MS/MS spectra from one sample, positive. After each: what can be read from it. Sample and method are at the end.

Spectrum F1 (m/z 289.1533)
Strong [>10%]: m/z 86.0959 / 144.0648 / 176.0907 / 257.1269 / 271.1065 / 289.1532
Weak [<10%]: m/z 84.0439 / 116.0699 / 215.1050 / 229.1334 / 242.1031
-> Tentatively COC(=O)c1ccc(C)cc1C1=NC(C)(C(C)C)C(=O)N1 or a related isomer (C16H20N2O3, [M+H]+). Estimated probability 0.64. Retention 228 s.
Possible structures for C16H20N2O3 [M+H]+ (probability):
  COC(=O)c1ccc(C)cc1C1=NC(C)(C(C)C)C(=O)N1 0.31
  Imazamethabenz methyl (meta), COC(=O)c1cc(C)ccc1C1=NC(C)(C(C)C)C(=O)N1 0.16
  Rollipyrrole, C=CC1=C(C)C(=O)NC1(C=C1NC(=O)C(CC)=C1C)OC 0.06
  CCC1=C(C)C(=O)NC1=Cc1[nH]c(C)c(C(=O)OC)c1C 0.04
  not listed 0.43
Annotated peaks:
  86.0959 C5H12N+
  116.0699 C5H10NO2+
  144.0648 C6H10NO3+
  229.1334 C14H17N2O+ loss of C2H4O2
  257.1269 C15H17N2O2+ loss of CH4O
  289.1532 C16H21N2O3+ (precursor)

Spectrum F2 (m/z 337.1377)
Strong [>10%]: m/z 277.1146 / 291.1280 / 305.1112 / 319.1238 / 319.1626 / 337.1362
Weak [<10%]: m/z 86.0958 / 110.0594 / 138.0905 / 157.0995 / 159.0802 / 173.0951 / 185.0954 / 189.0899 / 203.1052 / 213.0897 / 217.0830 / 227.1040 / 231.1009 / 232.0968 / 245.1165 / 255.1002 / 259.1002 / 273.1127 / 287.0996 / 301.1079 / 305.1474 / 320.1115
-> Losses from the precursor: NH3 to 320.1115, CH4O to 305.1112. By mass alone: 110.0594 C6H8NO+, 86.0958 C5H12N+. Commonly read as 86.0958 (leucine or isoleucine immonium), though other structures fit. No formula scored well. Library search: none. Retention 228 s.

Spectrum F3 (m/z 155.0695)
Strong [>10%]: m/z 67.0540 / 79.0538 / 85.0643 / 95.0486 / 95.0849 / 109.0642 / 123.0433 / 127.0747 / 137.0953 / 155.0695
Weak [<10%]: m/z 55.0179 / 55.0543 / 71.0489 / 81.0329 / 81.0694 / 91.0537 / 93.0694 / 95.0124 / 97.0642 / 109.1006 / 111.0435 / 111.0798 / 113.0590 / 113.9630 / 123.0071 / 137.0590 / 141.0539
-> Tentative composition C8H11O3+. This scan alone may not settle the call. Estimated probability 0.77. Retention 229 s.
Annotated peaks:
  67.0540 C5H7+ loss of C3H4O3
  79.0538 C6H7+ loss of C2H4O3
  81.0694 C6H9+ loss of C2H2O3
  85.0643 C5H9O+ loss of C3H2O2
  95.0486 C6H7O+ loss of C2H4O2
  109.0642 C7H9O+ loss of CH2O2
  111.0798 C7H11O+ loss of CO2
  113.0590 C6H9O2+ loss of C2H2O
  123.0433 C7H7O2+ loss of CH4O
  127.0747 C7H11O2+ loss of CO
  137.0590 C8H9O2+ loss of H2O
  141.0539 C7H9O3+ loss of CH2
  155.0695 C8H11O3+ (precursor)

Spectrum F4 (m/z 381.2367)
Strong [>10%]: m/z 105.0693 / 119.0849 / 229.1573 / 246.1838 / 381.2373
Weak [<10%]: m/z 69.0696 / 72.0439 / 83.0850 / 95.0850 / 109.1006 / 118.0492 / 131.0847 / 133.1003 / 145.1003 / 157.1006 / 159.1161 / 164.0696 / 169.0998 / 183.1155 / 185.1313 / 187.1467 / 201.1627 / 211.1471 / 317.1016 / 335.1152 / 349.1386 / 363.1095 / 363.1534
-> Tentative composition C20H33N2O5+. This ion alone may not settle the call. Estimated probability 0.53. Retention 229 s.
Annotated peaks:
  83.0850 C6H11+
  95.0850 C7H11+
  105.0693 C8H9+
  109.1006 C8H13+
  118.0492 C4H8NO3+
  119.0849 C9H11+
  131.0847 C10H11+
  133.1003 C10H13+
  145.1003 C11H13+
  169.0998 C13H13+
  185.1313 C14H17+
  187.1467 C14H19+
  201.1627 C15H21+
  229.1573 C16H21O+
  246.1838 C16H24NO+
  381.2373 C20H33N2O5+ (precursor)

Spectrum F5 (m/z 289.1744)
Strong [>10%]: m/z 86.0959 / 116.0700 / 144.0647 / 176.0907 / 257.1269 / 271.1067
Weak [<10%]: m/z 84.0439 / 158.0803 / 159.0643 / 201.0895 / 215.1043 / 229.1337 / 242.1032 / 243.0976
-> C13H25N2O5+; most likely C13H24N2O5 as [M+H]+. No structure assigned. Retention 229 s.

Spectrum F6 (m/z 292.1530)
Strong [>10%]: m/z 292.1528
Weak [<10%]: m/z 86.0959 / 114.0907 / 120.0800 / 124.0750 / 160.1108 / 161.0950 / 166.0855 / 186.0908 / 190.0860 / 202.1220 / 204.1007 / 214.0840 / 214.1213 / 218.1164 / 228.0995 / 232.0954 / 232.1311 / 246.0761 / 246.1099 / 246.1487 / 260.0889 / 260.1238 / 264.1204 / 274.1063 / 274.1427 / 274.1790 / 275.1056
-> Tentative composition C16H22NO4+. Estimated probability 0.60. Retention 231 s.
Annotated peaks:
  86.0959 C5H12N+
  114.0907 C6H12NO+
  120.0800 C8H10N+
  124.0750 C7H10NO+
  160.1108 C11H14N+
  161.0950 C11H13O+
  166.0855 C9H12NO2+
  186.0908 C12H12NO+
  190.0860 C11H12NO2+
  202.1220 C13H16NO+ loss of C3H6O3
  204.1007 C12H14NO2+ loss of C4H8O2
  214.1213 C14H16NO+ loss of C2H6O3
  218.1164 C13H16NO2+ loss of C3H6O2
  232.0954 C13H14NO3+ loss of C3H8O
  246.1487 C15H20NO2+ loss of CH2O2
  274.1427 C16H20NO3+ loss of H2O
  292.1528 C16H22NO4+ (precursor)

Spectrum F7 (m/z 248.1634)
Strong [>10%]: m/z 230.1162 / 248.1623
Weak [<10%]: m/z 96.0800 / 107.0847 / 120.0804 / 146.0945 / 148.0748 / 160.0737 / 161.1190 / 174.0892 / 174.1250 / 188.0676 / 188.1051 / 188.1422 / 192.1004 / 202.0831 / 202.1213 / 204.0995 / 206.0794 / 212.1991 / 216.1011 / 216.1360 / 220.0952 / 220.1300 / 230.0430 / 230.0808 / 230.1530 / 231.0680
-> Tentative composition C15H22NO2+. This scan alone may not settle the call. Retention 231 s.

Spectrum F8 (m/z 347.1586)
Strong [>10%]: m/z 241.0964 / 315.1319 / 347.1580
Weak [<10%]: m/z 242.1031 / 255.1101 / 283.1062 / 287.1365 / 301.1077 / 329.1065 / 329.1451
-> Tentatively COc1cc(-c2nc3c(n2O)C(=O)CC(C)(C)C3)cc(OC)c1OC or a related isomer (C18H22N2O5, [M+H]+). Estimated probability 0.52. Retention 231 s.
Annotated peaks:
  241.0964 C14H13N2O2+
  283.1062 C16H15N2O3+ loss of C2H8O2
  315.1319 C17H19N2O4+ loss of CH4O
  347.1580 C18H23N2O5+ (precursor)

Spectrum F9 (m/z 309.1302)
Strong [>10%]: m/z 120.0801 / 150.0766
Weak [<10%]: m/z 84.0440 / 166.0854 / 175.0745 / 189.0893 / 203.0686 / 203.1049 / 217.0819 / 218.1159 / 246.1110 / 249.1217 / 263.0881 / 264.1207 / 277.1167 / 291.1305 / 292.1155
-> C12H17N6O4+; most likely C12H16N6O4 as [M+H]+. No structure assigned. Class: Purine nucleosides. This scan alone may not settle the call. Estimated probability 0.84. Retention 232 s.
Possible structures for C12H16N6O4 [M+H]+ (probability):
  CNC(=O)C1OC(n2cnc3c(NC)ncnc32)C(O)C1O 0.22
  not listed 0.78
Annotated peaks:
  120.0801 C8H10N+
  150.0766 C6H8N5+
  166.0854 C9H12NO2+

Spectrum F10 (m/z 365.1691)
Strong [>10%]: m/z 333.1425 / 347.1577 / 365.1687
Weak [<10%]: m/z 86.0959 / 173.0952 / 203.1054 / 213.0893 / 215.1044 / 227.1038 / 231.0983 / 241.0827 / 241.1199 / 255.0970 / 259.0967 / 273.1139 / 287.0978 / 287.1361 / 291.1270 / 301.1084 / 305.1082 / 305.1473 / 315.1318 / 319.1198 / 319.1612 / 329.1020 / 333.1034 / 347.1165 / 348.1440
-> The ion is C18H25N2O6+. This scan alone may not settle the call. Estimated probability 0.94. Retention 233 s.
Annotated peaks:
  86.0959 C5H12N+
  173.0952 C12H13O+
  203.1054 C13H15O2+
  213.0893 C14H13O2+
  255.0970 C11H15N2O5+
  259.0967 C15H15O4+
  287.1361 C13H21NO6+•
  305.1473 C16H21N2O4+ loss of C2H4O2
  315.1318 C17H19N2O4+ loss of CH6O2
  333.1425 C17H21N2O5+ loss of CH4O
  347.1577 C18H23N2O5+ loss of H2O
  348.1440 C18H22NO6+ loss of NH3
  365.1687 C18H25N2O6+ (precursor)

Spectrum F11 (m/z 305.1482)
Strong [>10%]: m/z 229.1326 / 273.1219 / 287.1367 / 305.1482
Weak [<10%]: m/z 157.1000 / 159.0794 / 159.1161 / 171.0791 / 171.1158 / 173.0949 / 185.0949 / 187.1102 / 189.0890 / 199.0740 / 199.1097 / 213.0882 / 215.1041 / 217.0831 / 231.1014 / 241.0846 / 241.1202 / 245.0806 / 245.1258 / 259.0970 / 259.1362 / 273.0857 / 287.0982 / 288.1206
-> The ion is C16H21N2O4+. This scan alone may not settle the call. Estimated probability 0.95. Retention 233 s.
Possible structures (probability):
  Tomaymycin, CC=C1CC2C(OC)Nc3cc(O)c(OC)cc3C(=O)N2C1 as [M+H]+ 0.24
  Lycorine, OC1C=C2CCN3Cc4cc5c(cc4C(C1O)C23)OCO5 as [M+NH4]+ 0.05
  not listed 0.71
Annotated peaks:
  157.1000 C12H13+
  159.0794 C11H11O+
  159.1161 C12H15+
  171.0791 C12H11O+
  171.1158 C13H15+
  173.0949 C12H13O+
  185.0949 C13H13O+
  187.1102 C13H15O+
  199.0740 C13H11O2+
  229.1326 C14H17N2O+ loss of C2H4O3
  231.1014 C14H15O3+ loss of C2H6N2O
  241.0846 C15H13O3+ loss of CH8N2O
  245.0806 C14H13O4+ loss of C2H8N2
  273.1219 C15H17N2O3+ loss of CH4O
  305.1482 C16H21N2O4+ (precursor)

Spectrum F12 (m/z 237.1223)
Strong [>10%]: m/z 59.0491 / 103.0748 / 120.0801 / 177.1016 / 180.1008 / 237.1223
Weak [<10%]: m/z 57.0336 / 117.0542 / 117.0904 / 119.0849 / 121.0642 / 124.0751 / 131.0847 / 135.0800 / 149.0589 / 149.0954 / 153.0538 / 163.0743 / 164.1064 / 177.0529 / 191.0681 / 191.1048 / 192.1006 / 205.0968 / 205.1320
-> Tentatively methyl (2S)-2-[(2-aminoacetyl)amino]-3-phenylpropanoate, COC(=O)C(Cc1ccccc1)NC(=O)CN or a related isomer (C12H16N2O3, [M+H]+). Estimated probability 0.53. Retention 234 s.
Possible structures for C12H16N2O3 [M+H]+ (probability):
  methyl (2S)-2-[(2-aminoacetyl)amino]-3-phenylpropanoate, COC(=O)C(Cc1ccccc1)NC(=O)CN 0.53
  not listed 0.47
Annotated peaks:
  59.0491 C3H7O+
  103.0748 C5H11O2+
  117.0904 C6H13O2+
  120.0801 C8H10N+
  121.0642 C8H9O+
  124.0751 C7H10NO+
  163.0743 C10H11O2+ loss of C2H6N2O
  177.1016 C10H13N2O+ loss of C2H4O2
  180.1008 C10H14NO2+ loss of C2H3NO
  192.1006 C11H14NO2+ loss of CH3NO
  237.1223 C12H17N2O3+ (precursor)

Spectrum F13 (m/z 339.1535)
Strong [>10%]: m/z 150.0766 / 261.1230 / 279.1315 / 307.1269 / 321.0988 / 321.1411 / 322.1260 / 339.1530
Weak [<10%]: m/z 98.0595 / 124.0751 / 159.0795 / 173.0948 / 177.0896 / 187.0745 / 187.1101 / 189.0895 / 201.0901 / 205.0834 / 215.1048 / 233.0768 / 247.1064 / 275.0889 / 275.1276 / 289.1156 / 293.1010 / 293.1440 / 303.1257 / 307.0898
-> The ion is C16H23N2O6+. This scan alone may not settle the call. Estimated probability 0.95. Retention 234 s.
Annotated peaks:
  98.0595 C5H8NO+
  124.0751 C7H10NO+
  150.0766 C5H12NO4+
  159.0795 C11H11O+
  173.0948 C12H13O+
  177.0896 C11H13O2+
  187.0745 C12H11O2+
  187.1101 C13H15O+
  189.0895 C12H13O2+
  201.0901 C13H13O2+
  233.0768 C8H13N2O6+
  247.1064 C13H15N2O3+ loss of C3H8O3
  261.1230 C14H17N2O3+ loss of C2H6O3
  293.1010 C15H17O6+ loss of CH6N2
  307.1269 C15H19N2O5+ loss of CH4O
  339.1530 C16H23N2O6+ (precursor)

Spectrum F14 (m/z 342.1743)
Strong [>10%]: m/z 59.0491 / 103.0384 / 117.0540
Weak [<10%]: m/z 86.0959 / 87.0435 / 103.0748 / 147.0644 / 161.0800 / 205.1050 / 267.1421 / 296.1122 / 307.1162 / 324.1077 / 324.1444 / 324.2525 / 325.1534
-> Tentatively COC(=O)COCCOCCOCCOCCOCC(=O)O (C13H24O9, [M+NH4]+). Class: Carboxylic acids and derivatives. Estimated probability 0.57. Retention 234 s.
Possible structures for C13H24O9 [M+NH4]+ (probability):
  COC(=O)COCCOCCOCCOCCOCC(=O)O 0.57
  not listed 0.43
Annotated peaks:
  59.0491 C3H7O+
  103.0384 C4H7O3+
  103.0748 C5H11O2+
  117.0540 C5H9O3+
  161.0800 C7H13O4+

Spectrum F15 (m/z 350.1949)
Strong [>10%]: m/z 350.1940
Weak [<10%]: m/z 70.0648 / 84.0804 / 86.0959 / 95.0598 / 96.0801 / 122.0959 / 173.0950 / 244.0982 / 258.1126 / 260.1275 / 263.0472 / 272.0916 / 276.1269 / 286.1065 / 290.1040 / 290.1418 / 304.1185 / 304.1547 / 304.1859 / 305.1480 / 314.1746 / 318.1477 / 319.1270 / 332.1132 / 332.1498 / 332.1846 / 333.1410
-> Tentative composition C19H28NO5+. This scan alone may not settle the call. Retention 235 s.

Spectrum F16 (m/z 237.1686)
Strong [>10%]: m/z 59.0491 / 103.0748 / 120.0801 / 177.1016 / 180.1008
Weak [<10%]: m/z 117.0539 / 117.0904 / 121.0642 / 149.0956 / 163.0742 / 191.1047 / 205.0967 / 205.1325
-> By mass alone: 120.0801 C8H10N+, 103.0748 C5H11O2+, 59.0491 C3H7O+. Commonly read as 120.0801 (phenylalanine immonium), though other structures fit. No formula scored well. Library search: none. Retention 235 s.

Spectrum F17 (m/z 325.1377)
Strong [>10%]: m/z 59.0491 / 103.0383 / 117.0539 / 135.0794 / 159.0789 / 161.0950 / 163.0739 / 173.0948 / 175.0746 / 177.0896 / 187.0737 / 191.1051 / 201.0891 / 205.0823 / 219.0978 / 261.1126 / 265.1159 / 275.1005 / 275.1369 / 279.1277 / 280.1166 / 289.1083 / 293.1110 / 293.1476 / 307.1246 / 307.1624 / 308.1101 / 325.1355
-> C15H21N2O6+; most likely C15H20N2O6 as [M+H]+. No structure assigned. This scan alone may not settle the call. Estimated probability 0.80. Retention 236 s.
Annotated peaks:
  59.0491 C3H7O+
  103.0383 C4H7O3+
  117.0539 C5H9O3+
  135.0794 C9H11O+
  159.0789 C11H11O+
  161.0950 C11H13O+
  163.0739 C10H11O2+
  173.0948 C12H13O+
  175.0746 C11H11O2+
  177.0896 C11H13O2+
  191.1051 C12H15O2+
  275.1005 C14H15N2O4+ loss of CH6O2
  280.1166 C14H18NO5+ loss of CH3NO
  293.1110 C14H17N2O5+ loss of CH4O
  325.1355 C15H21N2O6+ (precursor)

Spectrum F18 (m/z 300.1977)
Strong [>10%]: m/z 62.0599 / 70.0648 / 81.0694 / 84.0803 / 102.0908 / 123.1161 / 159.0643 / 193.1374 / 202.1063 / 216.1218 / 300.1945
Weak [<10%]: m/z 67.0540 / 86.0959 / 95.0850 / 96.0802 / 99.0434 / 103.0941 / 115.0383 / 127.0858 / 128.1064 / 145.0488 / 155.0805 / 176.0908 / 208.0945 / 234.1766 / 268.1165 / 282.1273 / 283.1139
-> By mass alone: 123.1161 C9H15+, 102.0908 C5H12NO+, 99.0434 C5H7O2+, 86.0959 C5H12N+, 84.0803 C5H10N+, 81.0694 C6H9+, 70.0648 C4H8N+, 62.0599 C2H8NO+. No formula scored well. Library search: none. Retention 237 s.

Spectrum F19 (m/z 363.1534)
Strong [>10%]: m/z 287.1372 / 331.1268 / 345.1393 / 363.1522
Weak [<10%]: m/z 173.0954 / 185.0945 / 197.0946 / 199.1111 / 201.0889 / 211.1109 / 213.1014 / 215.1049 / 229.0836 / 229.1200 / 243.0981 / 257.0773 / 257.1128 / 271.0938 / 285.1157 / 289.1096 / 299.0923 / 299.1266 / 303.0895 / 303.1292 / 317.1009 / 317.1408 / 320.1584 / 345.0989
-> Tentative composition C18H23N2O6+. This scan alone may not settle the call. Estimated probability 0.82. Retention 239 s.
Annotated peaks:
  173.0954 C12H13O+
  185.0945 C13H13O+
  197.0946 C14H13O+
  199.1111 C14H15O+
  211.1109 C15H15O+
  213.1014 C13H13N2O+
  215.1049 C14H15O2+
  257.1128 C11H17N2O5+
  287.1372 C16H19N2O3+ loss of C2H4O3
  317.1009 C17H17O6+ loss of CH6N2
  331.1268 C17H19N2O5+ loss of CH4O
  363.1522 C18H23N2O6+ (precursor)

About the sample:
Source given for the study: environmental samples
Preparation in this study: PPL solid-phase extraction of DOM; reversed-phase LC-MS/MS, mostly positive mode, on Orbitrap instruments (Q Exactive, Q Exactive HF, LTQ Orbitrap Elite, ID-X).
Sample: extract: PPL solid-phase extraction; material: algae extract 5% in marine DOM; method: laboratory 16
Data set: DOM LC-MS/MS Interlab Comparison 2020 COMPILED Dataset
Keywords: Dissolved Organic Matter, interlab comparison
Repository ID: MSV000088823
